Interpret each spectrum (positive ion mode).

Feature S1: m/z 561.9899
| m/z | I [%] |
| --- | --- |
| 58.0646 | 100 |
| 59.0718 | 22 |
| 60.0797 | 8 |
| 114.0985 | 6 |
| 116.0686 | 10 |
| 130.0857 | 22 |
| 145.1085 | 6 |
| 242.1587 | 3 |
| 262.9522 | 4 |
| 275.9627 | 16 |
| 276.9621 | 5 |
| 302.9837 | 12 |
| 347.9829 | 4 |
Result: By mass alone: 60.0797 C3H10N+, 58.0646 C3H8N+. No confident formula. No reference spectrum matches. tR 153 s.

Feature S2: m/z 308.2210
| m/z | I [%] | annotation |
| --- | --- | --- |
| 58.0654 | 100 | C3H8N+ |
| 59.0735 | 31 |  |
| 60.0802 | 7 | C3H10N+ |
| 91.0545 | 15 | C7H7+ |
| 105.0711 | 28 | C8H9+ |
| 107.0851 | 8 | C8H11+ |
| 116.0707 | 17 | C5H10NO2+ |
| 117.0696 | 10 | C9H9+ |
| 119.0864 | 13 | C9H11+ |
| 121.0641 | 8 | C8H9O+ |
| 131.0843 | 7 | C10H11+ |
| 133.1004 | 39 | C10H13+ |
| 134.1039 | 10 |  |
| 135.0818 | 6 | C9H11O+ |
| 147.0802 | 18 | C10H11O+ |
| 163.1109 | 12 | C11H15O+ |
| 189.1254 | 6 |  |
| 281.0940 | 7 |  |
Result: Best ion formula, uncertain: C18H30NO3+. tR 136 s.

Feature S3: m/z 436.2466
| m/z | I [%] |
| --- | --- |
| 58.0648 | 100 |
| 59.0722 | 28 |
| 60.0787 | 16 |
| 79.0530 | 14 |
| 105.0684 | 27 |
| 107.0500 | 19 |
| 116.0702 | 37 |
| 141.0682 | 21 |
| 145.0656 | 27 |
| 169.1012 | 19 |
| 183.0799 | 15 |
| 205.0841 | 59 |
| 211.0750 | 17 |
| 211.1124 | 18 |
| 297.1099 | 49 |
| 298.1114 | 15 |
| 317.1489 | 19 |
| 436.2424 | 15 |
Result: By mass alone: 169.1012 C13H13+, 116.0702 C5H10NO2+, 107.0500 C7H7O+, 58.0648 C3H8N+. No confident formula. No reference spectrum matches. tR 166 s.

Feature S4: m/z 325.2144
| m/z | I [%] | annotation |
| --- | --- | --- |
| 67.0540 | 87 | C5H7+ |
| 79.0560 | 40 |  |
| 81.0694 | 39 | C6H9+ |
| 91.0536 | 82 | C7H7+ |
| 95.0843 | 59 | C7H11+ |
| 105.0703 | 48 | C8H9+ |
| 117.0680 | 33 |  |
| 119.0843 | 29 | C9H11+ |
| 129.0692 | 62 | C10H9+ |
| 131.0847 | 45 | C10H11+ |
| 143.0843 | 43 | C11H11+ |
| 145.0989 | 35 |  |
| 155.0847 | 39 | C12H11+ |
| 167.0853 | 36 | C13H11+ |
| 255.0888 | 64 |  |
| 256.0941 | 41 |  |
| 281.0941 | 65 |  |
| 282.1006 | 100 |  |
Result: The ion is C22H29O2+. tR 174 s.

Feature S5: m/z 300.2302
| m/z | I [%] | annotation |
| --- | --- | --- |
| 91.0541 | 16 | C7H7+ |
| 103.0536 | 16 | C8H7+ |
| 106.0687 | 13 |  |
| 118.0644 | 25 | C8H8N+ |
| 119.0842 | 15 | C9H11+ |
| 129.0695 | 16 | C10H9+ |
| 130.0693 | 29 |  |
| 131.0862 | 12 | C10H11+ |
| 143.0698 | 14 |  |
| 158.0958 | 17 | C11H12N+ |
| 162.0900 | 54 | C10H12NO+ |
| 172.1122 | 29 | C12H14N+ |
| 174.0910 | 28 | C11H12NO+ |
| 176.1054 | 12 | C11H14NO+ |
| 188.1072 | 13 | C12H14NO+ |
| 202.1229 | 29 | C13H16NO+ loss of C7H14 |
| 216.1382 | 100 | C14H18NO+ loss of C6H12 |
| 217.1425 | 23 |  |
Result: Best ion formula, uncertain: C20H30NO+. Another ion of the same compound would help confirm this. tR 155 s.

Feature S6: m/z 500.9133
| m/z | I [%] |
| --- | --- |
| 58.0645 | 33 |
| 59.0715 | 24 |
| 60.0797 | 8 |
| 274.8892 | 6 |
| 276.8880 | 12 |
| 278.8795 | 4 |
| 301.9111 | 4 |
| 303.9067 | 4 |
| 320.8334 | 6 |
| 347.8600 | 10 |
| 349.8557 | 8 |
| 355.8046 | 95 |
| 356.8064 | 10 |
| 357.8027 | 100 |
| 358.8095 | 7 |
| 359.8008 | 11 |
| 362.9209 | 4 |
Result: By mass alone: 60.0797 C3H10N+, 58.0645 C3H8N+. No confident formula. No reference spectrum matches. tR 155 s.

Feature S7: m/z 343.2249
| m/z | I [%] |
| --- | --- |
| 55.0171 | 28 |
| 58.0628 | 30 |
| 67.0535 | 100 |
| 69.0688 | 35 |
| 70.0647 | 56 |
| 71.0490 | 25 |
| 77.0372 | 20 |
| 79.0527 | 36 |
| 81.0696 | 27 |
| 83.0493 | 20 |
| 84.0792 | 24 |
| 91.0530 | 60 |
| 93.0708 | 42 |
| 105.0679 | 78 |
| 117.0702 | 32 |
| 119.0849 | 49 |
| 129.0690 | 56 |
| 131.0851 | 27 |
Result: By mass alone: 117.0702 C9H9+, 93.0708 C7H9+, 84.0792 C5H10N+, 70.0647 C4H8N+, 69.0688 C5H9+, 55.0171 C3H3O+. No confident formula. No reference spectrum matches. tR 144 s.

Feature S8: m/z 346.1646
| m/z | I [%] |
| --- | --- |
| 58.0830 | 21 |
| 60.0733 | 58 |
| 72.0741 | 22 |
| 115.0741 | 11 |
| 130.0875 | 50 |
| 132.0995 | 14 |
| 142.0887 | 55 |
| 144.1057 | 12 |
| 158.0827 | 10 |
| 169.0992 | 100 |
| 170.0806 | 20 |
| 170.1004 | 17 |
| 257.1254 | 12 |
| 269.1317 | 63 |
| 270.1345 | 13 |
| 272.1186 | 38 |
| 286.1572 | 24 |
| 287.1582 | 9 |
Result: By mass alone: 130.0875 C6H12NO2+. No confident formula. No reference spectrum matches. tR 104 s.

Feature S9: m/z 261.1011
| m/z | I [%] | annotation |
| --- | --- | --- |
| 79.0541 | 19 | C6H7+ |
| 115.0551 | 100 | C9H7+ |
| 116.0626 | 15 |  |
| 140.0491 | 52 | C10H6N+ |
| 140.1390 | 9 |  |
| 142.0642 | 8 | C10H8N+ |
| 158.0583 | 12 | C10H8NO+ |
| 167.0607 | 67 | C11H7N2+ loss of C6H6O |
| 168.0642 | 20 |  |
| 192.1053 | 11 |  |
| 206.0833 | 26 |  |
| 207.0916 | 10 | C14H11N2+ loss of C3H2O |
| 218.0806 | 12 |  |
| 231.0915 | 12 | C16H11N2+ loss of CH2O |
| 232.1001 | 13 |  |
| 233.1067 | 51 | C16H13N2+ loss of CO |
| 243.0856 | 10 |  |
| 261.1019 | 48 | C17H13N2O+ precursor |
Result: Best ion formula, uncertain: C17H13N2O+. tR 89 s.
Possible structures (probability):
4-(9H-pyrido[3,4-b]indol-1-yl)phenol, Oc1ccc(-c2nccc3c2[nH]c2ccccc23)cc1 as [M+H]+ 5%
3-(9H-pyrido[3,4-b]indol-1-yl)phenol, Oc1cccc(-c2nccc3c2[nH]c2ccccc23)c1 as [M+H]+ 5%
2-(9H-pyrido[3,4-b]indol-2-ium-2-yl)phenol, Oc1ccccc1-[n+]1ccc2c(c1)[nH]c1ccccc12 as [M]+ 4%
something else 86%

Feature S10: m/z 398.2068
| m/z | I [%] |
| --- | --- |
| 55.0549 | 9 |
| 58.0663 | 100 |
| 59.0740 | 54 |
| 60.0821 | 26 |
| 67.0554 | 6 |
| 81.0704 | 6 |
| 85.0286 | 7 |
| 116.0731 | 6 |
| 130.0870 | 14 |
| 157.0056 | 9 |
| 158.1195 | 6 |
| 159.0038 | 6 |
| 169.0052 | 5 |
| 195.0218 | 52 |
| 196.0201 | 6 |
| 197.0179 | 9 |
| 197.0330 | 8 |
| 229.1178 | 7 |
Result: By mass alone: 130.0870 C6H12NO2+, 85.0286 C4H5O2+, 81.0704 C6H9+, 67.0554 C5H7+, 60.0821 C3H10N+, 58.0663 C3H8N+, 55.0549 C4H7+. No confident formula. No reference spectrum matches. tR 148 s.

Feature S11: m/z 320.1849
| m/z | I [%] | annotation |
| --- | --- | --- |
| 58.0844 | 87 |  |
| 59.0916 | 29 |  |
| 91.0776 | 9 |  |
| 105.0916 | 9 | C5H13O2+ |
| 115.0771 | 20 |  |
| 116.0924 | 29 |  |
| 117.0930 | 16 |  |
| 119.1056 | 9 | C6H15O2+ |
| 129.0909 | 8 | C7H13O2+ |
| 145.0880 | 100 |  |
| 145.1242 | 33 |  |
| 159.1017 | 12 | C8H15O3+ |
| 173.1178 | 44 | C9H17O3+ |
| 175.0972 | 30 | C8H15O4+ |
| 186.0918 | 29 | C12H12NO+ |
| 187.0954 | 8 |  |
| 201.1164 | 65 |  |
| 202.1216 | 14 |  |
Result: Best ion formula, uncertain: C18H26NO4+. tR 119 s.

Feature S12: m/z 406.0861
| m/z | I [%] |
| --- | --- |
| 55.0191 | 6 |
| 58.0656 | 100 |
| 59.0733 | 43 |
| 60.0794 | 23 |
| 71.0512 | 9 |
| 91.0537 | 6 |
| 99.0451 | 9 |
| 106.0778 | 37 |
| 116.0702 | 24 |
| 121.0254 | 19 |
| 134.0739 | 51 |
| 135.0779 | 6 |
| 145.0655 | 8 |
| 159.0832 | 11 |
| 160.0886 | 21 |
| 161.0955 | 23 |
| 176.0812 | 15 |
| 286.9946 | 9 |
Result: By mass alone: 116.0702 C5H10NO2+, 99.0451 C5H7O2+, 60.0794 C3H10N+, 58.0656 C3H8N+, 55.0191 C3H3O+. Tentative formulas, best first: C17H16N3O9+ (93% of fragment height). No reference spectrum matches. tR 130 s.

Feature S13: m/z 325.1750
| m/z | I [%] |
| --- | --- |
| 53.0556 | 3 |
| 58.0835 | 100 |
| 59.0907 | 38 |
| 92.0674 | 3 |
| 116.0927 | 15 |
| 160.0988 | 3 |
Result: Best ion formula, uncertain: C19H26NaO3+. Another ion of the same compound would help confirm this. Much of the strong signal is not assigned to this ion. tR 106 s.

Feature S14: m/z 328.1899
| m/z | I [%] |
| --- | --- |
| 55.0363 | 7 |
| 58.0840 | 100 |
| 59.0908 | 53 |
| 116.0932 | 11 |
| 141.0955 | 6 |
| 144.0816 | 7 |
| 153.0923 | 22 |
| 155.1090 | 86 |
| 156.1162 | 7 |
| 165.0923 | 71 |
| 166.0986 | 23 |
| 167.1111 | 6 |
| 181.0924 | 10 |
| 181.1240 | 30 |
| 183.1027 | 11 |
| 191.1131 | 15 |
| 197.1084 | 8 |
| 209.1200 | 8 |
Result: Best ion formula, uncertain: C20H26NO3+. Much of the strong signal is not assigned to this ion. tR 125 s.

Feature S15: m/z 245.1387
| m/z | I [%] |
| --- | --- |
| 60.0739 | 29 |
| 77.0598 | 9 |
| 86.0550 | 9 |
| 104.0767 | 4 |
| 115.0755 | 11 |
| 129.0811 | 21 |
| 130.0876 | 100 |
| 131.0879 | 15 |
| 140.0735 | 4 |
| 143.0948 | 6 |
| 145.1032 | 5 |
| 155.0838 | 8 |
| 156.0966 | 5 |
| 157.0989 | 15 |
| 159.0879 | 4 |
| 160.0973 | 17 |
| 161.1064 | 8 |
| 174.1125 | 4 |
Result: By mass alone: 77.0598 C3H9O2+. No confident formula. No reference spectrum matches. tR 94 s.

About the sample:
Study organism: Marine sponges, algae and tunicates
Study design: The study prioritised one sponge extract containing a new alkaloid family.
This injection: material: marine sponge n-BuOH extract; extract: n-BuOH partition of EtOH extract; method: UPLC-QTOF MS/MS, Agilent 6545
Dataset: Marine Specimens Lab
